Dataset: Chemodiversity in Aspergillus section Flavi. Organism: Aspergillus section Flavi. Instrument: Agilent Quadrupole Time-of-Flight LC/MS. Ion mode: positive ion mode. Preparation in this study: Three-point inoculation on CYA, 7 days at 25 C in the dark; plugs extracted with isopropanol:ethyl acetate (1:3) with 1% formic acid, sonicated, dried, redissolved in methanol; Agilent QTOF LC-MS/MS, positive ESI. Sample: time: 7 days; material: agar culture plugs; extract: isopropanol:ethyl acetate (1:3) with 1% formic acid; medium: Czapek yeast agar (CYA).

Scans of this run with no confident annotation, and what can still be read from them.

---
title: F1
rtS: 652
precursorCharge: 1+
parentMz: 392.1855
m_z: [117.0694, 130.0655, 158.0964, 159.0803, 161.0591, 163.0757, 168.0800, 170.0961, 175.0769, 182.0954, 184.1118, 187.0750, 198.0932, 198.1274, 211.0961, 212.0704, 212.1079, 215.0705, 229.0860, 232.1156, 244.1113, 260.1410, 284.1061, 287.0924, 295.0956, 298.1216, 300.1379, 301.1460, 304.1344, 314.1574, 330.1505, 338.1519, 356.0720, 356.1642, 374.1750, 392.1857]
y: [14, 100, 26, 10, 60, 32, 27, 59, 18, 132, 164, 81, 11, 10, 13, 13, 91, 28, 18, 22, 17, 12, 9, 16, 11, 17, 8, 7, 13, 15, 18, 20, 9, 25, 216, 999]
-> Mass differences fit H2O to 374.1750, 2 H2O to 356.1642. Fragments: 374.1750 C24H24NO3+, 187.0750 C12H11O2+, 184.1118 C13H14N+, 182.0954 C13H12N+, 161.0591 C10H9O2+, 130.0655 C9H8N+. Ion formula probably C24H26NO4+. (p = 0.55).
Possible structures for C24H25NO4 [M+H]+ (probability): 0.10 CC(C)(CO)c1cc2cc(CC(=O)C3(c4ccc5c(c4)OCO5)CC3)ccc2[nH]1; 0.04 CN1CCC23c4c5ccc(O)c4OC2C(=O)C(Cc2ccccc2)CC3(O)C1C5; 0.86 none of these

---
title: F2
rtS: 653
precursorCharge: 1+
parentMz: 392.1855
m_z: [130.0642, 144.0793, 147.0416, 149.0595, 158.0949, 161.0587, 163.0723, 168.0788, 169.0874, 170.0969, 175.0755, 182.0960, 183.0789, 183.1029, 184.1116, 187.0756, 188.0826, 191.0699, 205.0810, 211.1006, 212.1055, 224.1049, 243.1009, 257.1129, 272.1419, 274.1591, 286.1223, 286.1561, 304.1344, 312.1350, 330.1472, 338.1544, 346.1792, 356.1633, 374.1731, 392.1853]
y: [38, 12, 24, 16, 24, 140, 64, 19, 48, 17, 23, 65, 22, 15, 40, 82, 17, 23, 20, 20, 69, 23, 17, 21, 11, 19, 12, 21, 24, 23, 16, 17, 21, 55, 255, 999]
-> Mass differences fit 2 H2O to 356.1633. Peaks explained: 374.1731 C24H24NO3+, 187.0756 C12H11O2+, 161.0587 C10H9O2+. Ion formula probably C24H26NO4+. (p = 0.79)

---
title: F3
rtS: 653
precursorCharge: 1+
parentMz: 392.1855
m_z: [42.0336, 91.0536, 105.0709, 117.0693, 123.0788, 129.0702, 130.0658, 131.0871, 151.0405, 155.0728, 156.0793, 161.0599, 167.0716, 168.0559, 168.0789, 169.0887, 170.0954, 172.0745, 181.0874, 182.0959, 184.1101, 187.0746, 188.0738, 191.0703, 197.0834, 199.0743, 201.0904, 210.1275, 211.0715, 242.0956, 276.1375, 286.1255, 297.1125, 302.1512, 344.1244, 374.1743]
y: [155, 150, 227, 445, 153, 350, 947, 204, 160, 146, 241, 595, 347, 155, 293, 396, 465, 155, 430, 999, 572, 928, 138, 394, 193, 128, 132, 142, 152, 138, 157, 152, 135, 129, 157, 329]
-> Mass differences fit H2O to 374.1743. Ion formula probably C24H26NO4+. (p = 0.55).
Possible structures for C24H25NO4 [M+H]+ (probability): 0.11 CCOC(=Cc1ccc(OCCn2c(C)ccc2-c2ccccc2)cc1)C(=O)O; 0.89 none of these

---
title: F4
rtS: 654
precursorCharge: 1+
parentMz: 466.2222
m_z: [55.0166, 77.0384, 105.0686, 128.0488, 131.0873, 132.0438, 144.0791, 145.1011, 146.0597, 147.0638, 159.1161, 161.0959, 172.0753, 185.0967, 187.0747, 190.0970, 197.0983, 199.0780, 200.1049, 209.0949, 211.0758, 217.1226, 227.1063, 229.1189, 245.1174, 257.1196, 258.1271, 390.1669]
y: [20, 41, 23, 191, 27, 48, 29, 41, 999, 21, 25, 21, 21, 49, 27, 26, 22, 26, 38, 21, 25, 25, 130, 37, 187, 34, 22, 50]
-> Ion formula probably C27H32NO6+. (p = 0.53)

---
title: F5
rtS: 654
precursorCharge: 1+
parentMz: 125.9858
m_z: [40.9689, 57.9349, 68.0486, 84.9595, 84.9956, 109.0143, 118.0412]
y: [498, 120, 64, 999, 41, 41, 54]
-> Reads as inorganic or metal-containing ion. A better scan would help confirm this. (p = 0.78)

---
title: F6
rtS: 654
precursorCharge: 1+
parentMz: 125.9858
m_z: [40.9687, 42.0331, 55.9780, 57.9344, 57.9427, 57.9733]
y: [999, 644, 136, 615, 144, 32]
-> Reads as inorganic or metal-containing ion. (p = 0.65)

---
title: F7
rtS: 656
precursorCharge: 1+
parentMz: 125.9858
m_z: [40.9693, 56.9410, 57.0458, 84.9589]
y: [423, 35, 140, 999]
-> Reads as inorganic or metal-containing ion. (p = 0.80)

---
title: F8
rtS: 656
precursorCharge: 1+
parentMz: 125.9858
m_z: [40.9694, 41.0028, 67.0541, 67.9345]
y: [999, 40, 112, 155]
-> Reads as inorganic or metal-containing ion. (p = 0.65)
